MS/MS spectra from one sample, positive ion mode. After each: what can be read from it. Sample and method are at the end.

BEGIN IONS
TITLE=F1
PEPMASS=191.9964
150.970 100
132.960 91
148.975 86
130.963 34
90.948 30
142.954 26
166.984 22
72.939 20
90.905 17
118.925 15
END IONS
Reads as inorganic or metal-containing ion. Confidence 0.65. RT = 9.5 min

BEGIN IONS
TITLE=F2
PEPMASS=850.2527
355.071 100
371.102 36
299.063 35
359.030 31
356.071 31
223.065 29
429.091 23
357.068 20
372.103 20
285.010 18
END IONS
Reads as siloxane background ion. Confidence 0.95. RT = 7.6 min

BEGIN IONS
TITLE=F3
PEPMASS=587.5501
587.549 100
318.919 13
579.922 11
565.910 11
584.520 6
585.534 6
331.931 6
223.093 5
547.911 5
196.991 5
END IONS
Reads as inorganic or metal-containing ion. Confidence 0.65. RT = 9.0 min

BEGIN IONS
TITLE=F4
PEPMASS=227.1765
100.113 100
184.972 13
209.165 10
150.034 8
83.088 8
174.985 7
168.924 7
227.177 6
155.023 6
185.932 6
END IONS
Best ion formula, uncertain: C12H23N2O2+. This spectrum alone may not be enough to confirm it. Confidence 0.84. RT = 1.7 min.
Candidates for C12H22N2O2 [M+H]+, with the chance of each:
1,8-diazacyclotetradecane-2,7-dione, O=C1CCCCC(=O)NCCCCCCN1: 0.11
other: 0.89
Peak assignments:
m/z 227.177 C12H23N2O2+ precursor
m/z 209.165 C12H21N2O+
m/z 100.113 C6H14N+

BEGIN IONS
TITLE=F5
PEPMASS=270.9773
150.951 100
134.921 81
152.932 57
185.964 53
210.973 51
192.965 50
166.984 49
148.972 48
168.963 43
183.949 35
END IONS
Reads as inorganic or metal-containing ion. Confidence 0.80. RT = 9.8 min

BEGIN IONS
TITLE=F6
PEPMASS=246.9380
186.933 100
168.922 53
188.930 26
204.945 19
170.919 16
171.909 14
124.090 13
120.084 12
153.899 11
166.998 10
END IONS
Reads as inorganic or metal-containing ion. Confidence 0.80. RT = 10.0 min

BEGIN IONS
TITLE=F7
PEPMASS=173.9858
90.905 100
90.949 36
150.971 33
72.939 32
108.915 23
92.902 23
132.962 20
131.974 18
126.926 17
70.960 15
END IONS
Reads as inorganic or metal-containing ion. Confidence 0.80. RT = 9.6 min

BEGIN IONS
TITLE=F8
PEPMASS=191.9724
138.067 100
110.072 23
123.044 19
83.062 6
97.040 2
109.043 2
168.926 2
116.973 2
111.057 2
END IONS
No formula scored well. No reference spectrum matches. RT = 2.1 min

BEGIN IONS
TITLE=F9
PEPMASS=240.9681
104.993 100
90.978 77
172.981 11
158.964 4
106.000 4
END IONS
Probably not a sample metabolite as such: salt cluster ion, C4H5O6Na4+. Confidence 0.97. RT = 9.3 min

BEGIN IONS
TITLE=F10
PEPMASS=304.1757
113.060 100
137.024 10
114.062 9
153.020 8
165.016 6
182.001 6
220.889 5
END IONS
Best ion formula, uncertain: C14H26NO6+. Confidence 0.59. RT = 4.2 min.
Peak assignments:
m/z 153.020 C7H5O4+
m/z 137.024 C7H5O3+
m/z 113.060 C6H9O2+

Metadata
Acquired on: impact HD
Study design: Stability test of a mixture of 33 dietary reference standards analysed by LC-MS/MS in positive mode. Runs include standard mixture samples, blanks, internal standard and QC runs.
Material: mixture of 33 dietary reference standards
Run type: standard
Study: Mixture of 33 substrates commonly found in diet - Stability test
Keywords: chemical standards, food compounds
Accession: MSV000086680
